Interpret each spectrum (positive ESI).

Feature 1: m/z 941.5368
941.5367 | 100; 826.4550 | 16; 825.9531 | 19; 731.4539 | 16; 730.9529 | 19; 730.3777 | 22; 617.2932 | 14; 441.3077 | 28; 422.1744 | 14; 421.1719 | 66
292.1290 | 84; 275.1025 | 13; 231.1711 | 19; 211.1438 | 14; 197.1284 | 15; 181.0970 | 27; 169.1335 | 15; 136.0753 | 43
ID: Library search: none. No formula scored well. Small ions: 169.1335 C9H17N2O+, 136.0753 C8H10NO+. Commonly read as 136.0753 (tyrosine immonium), though other structures fit. tR 4.9 min.

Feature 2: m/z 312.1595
228.0756 | 5; 227.0697 | 44 C14H11O3+ (*C(=O)C=CC=CC=Cc1ccc2c(c1)OCO2); 199.0755 | 20 C13H11O2+ (*C=CC=CC=Cc1ccc2c(c1)OCO2); 198.0663 | 4; 197.0594 | 28 C13H9O2+; 170.0681 | 12; 169.0652 | 100 C12H9O+; 164.1080 | 5 C10H14NO+ (*C=CC=CC(=O)N1CCCCC1); 159.0438 | 6 C10H7O2+; 149.0594 | 8 C9H9O2+ (*C=Cc1ccc2c(c1)OCO2)
142.0735 | 7; 141.0692 | 75 C11H9+; 138.0925 | 7; 131.0472 | 14; 112.0756 | 12 C6H10NO+ (*C(=O)N1CCCCC1); 105.0332 | 7 C7H5O+; 103.0559 | 6
ID: Likely Piperettine, O=C(C=CC=CC=Cc1ccc2c(c1)OCO2)N1CCCCC1 (C19H21NO3, [M+H]+). Likely class: Benzodioxoles. tR 6.6 min.
Candidates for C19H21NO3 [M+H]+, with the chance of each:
- Piperettine, O=C(C=CC=CC=Cc1ccc2c(c1)OCO2)N1CCCCC1: 0.71
- something else: 0.29

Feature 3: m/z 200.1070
200.1071 | 50 C13H14NO+ (precursor); 185.0828 | 10 C12H11NO+•; 110.0560 | 6; 109.0524 | 100 C6H7NO+•; 108.0446 | 19 C6H6NO+ loss of C7H8; 107.0724 | 14 C7H9N+•; 106.0657 | 16 C7H8N+ loss of C6H6O
ID: [M+H]+ of C13H13NO; a weak lead is 3-(4-methylanilino)phenol, Cc1ccc(Nc2cccc(O)c2)cc1 or something close to it. Likely class: Benzene and substituted derivatives. tR 5.6 min.

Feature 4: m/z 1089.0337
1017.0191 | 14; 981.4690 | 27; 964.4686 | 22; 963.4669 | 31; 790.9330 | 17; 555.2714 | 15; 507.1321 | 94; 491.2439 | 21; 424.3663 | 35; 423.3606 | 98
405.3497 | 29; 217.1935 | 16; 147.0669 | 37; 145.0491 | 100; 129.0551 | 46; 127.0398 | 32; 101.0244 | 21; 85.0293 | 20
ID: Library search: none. No formula scored well. Small ions: 129.0551 C6H9O3+. tR 6.1 min.

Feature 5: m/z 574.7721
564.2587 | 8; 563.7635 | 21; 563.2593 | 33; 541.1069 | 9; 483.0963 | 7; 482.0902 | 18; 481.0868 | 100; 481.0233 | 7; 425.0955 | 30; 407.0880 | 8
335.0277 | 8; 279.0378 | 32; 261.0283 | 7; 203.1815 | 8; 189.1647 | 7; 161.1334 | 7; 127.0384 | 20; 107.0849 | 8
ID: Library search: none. No formula scored well. Small ions: 107.0849 C8H11+. tR 6.1 min.

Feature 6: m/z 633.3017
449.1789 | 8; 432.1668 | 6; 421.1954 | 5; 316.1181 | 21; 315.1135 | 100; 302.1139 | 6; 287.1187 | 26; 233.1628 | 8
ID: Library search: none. Tentative formulas, best first: C32H45N2O11+ 0.22. tR 5.4 min.

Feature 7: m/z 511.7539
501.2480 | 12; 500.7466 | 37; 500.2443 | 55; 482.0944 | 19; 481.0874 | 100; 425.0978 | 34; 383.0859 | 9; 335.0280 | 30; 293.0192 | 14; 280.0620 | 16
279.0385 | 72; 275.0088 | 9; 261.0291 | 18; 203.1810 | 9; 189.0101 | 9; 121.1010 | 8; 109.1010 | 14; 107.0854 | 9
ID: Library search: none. No formula scored well. Small ions: 121.1010 C9H13+, 109.1010 C8H13+, 107.0854 C8H11+. tR 5.8 min.

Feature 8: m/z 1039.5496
599.3927 | 8 C36H55O7+; 581.3828 | 5 C36H53O6+; 568.4072 | 6; 567.4056 | 17; 441.3726 | 8 C30H49O2+; 425.3701 | 6; 424.3657 | 32; 423.3627 | 100 C30H47O+; 406.3566 | 7; 405.3526 | 20 C30H45+
365.3208 | 5 C27H41+; 217.1955 | 7 C16H25+; 203.1791 | 4 C15H23+; 147.0650 | 5 C6H11O4+; 145.0496 | 23 C6H9O4+; 141.0174 | 5 C6H5O4+; 127.0387 | 7 C6H7O3+
ID: [M+H]+ of C53H82O20; probably 3-Rha(1-2)Ara(1-2)GluA-22-DDMP Soyasaponenol B (NMR), CC1=C(O)C(=O)CC(OC2CC(C)(C)CC3C4=CCC5C6(C)CCC(OC7OC(C(=O)O)C(O)C(O)C7OC7OCC(O)C(O)C7OC7OC(C)C(O)C(O)C7O)C(C)(CO)C6CCC5(C)C4(C)CCC23C)O1 or a near isomer. Likely class: Organooxygen compounds. tR 6.2 min.
Candidates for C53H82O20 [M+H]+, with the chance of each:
- 3-Rha(1-2)Ara(1-2)GluA-22-DDMP Soyasaponenol B (NMR), CC1=C(O)C(=O)CC(OC2CC(C)(C)CC3C4=CCC5C6(C)CCC(OC7OC(C(=O)O)C(O)C(O)C7OC7OCC(O)C(O)C7OC7OC(C)C(O)C(O)C7O)C(C)(CO)C6CCC5(C)C4(C)CCC23C)O1: 0.80
- something else: 0.20

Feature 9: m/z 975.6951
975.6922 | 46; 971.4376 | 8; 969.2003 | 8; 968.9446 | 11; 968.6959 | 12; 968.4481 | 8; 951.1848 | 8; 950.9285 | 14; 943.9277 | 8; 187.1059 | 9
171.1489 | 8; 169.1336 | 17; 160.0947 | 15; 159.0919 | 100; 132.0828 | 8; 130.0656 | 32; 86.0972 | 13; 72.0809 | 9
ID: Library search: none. No formula scored well. Small ions: 169.1336 C9H17N2O+, 159.0919 C10H11N2+, 130.0656 C9H8N+, 72.0809 C4H10N+. Commonly read as 159.0919 (tryptophan immonium), 130.0656 (indole methylene), though other structures fit. tR 5.3 min.

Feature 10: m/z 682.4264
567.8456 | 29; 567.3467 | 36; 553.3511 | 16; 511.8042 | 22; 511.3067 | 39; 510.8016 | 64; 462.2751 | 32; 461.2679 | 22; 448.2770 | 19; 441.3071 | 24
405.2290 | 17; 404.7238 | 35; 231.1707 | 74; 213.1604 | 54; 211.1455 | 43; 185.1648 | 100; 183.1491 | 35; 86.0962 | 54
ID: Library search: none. No formula scored well. Small ions: 86.0962 C5H12N+. Commonly read as 86.0962 (leucine or isoleucine immonium), though other structures fit. tR 4.8 min.

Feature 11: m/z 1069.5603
599.3947 | 8 C36H55O7+; 581.3840 | 5; 568.4084 | 5; 567.4053 | 13; 441.3737 | 6 C30H49O2+; 425.3702 | 5; 424.3663 | 32; 423.3630 | 100 C30H47O+; 406.3555 | 7; 405.3522 | 22 C30H45+
365.3212 | 5 C27H41+; 217.1954 | 9 C16H25+; 203.1800 | 5 C15H23+; 147.0654 | 7 C6H11O4+; 145.0495 | 26 C6H9O4+; 141.0181 | 7 C6H5O4+; 129.0547 | 5 C6H9O3+; 127.0391 | 8 C6H7O3+
ID: [M+H]+ of C54H84O21; probably Soyasaponin bg, CC1=C(O)C(=O)CC(OC2CC(C)(C)CC3C4=CCC5C6(C)CCC(OC7OC(C(=O)O)C(O)C(O)C7OC7OC(CO)C(O)C(O)C7OC7OC(C)C(O)C(O)C7O)C(C)(CO)C6CCC5(C)C4(C)CCC23C)O1 or a near isomer. tR 6.1 min.
Candidates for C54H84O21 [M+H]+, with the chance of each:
- Soyasaponin bg, CC1=C(O)C(=O)CC(OC2CC(C)(C)CC3C4=CCC5C6(C)CCC(OC7OC(C(=O)O)C(O)C(O)C7OC7OC(CO)C(O)C(O)C7OC7OC(C)C(O)C(O)C7O)C(C)(CO)C6CCC5(C)C4(C)CCC23C)O1: 0.72
- something else: 0.28

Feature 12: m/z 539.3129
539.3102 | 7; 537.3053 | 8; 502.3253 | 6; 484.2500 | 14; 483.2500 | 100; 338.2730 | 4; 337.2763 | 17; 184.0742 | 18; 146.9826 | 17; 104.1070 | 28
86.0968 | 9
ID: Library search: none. No formula scored well. Precursor loses C4H8 to 483.2500. Small ions: 104.1070 C5H14NO+, 86.0968 C5H12N+. Commonly read as 104.1070 (choline), though other structures fit. tR 6.9 min.

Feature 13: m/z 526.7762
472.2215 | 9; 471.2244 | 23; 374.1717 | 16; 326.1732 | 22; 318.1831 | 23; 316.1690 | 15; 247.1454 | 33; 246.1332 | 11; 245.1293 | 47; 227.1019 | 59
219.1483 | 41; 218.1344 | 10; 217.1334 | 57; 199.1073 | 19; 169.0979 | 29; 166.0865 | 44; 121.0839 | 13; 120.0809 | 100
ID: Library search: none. No formula scored well. Small ions: 166.0865 C9H12NO2+, 120.0809 C8H10N+. Commonly read as 120.0809 (phenylalanine immonium), though other structures fit. tR 5.0 min.

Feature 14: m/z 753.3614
654.2957 | 7; 572.2783 | 6; 527.2623 | 6; 507.2216 | 9 C22H31N6O8+; 489.2193 | 9; 479.2307 | 6; 428.1940 | 10; 394.1433 | 8 C26H20NO3+; 283.1342 | 5; 282.1320 | 19
281.1281 | 100 C17H17N2O2+; 281.0756 | 4; 253.1325 | 8; 185.0695 | 7
ID: Ion formula probably C41H49N6O8+. tR 6.0 min.

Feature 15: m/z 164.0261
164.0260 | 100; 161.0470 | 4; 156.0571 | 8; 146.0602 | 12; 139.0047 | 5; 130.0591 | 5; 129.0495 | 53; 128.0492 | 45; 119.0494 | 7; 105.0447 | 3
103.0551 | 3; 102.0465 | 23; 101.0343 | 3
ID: Ion formula probably C9H7ClN+. tR 5.5 min.

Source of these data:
Source given for the study: food metagenome
Acquired on: maXis
Study design: A broad survey of food and beverage samples (plant, animal, fungal, complex foods and drinks) profiled by untargeted LC-MS/MS after a standard ethanol extraction. The design is a reference catalogue of many food types rather than a controlled intervention.
Food category: food_source_plant
Extract: ethanol-water (19:1)
Material: Peas_cowpeas_field_peas_or_blackeye_peas_not_dried_cooked_NS_as_to_form_fat_not_added_in_cooking
Method: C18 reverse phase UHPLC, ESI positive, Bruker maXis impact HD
Setting: solid material, frozen
Data set: GFOP - Food - Beverage - Data set 1
Repository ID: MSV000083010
